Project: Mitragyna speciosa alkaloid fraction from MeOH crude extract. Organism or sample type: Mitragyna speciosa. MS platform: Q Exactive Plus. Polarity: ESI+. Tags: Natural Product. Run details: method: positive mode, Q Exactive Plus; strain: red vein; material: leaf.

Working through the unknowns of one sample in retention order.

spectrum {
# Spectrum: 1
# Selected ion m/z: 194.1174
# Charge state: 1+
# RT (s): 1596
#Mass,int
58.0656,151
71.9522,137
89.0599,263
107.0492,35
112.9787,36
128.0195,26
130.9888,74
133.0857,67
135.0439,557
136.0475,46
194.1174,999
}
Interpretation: Tentative composition C11H16NO2+. This spectrum alone may not be enough to confirm it.

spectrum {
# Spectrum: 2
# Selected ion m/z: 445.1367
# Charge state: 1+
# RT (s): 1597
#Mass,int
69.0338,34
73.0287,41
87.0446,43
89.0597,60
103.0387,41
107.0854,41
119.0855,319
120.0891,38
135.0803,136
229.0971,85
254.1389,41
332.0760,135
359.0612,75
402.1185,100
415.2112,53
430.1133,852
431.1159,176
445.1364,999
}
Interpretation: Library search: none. Formula candidates: C21H25N4O3S2+ (score 0.11, explains 86%). Fragments with one fitting formula: 119.0855 C9H11+, 89.0597 C4H9O2+, 87.0446 C4H7O2+.

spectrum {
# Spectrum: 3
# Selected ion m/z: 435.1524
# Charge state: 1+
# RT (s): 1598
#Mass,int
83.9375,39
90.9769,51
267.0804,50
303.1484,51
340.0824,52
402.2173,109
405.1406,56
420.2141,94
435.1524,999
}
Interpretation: Tentative composition C22H24N2NaO6+. This ion alone may not settle the call.
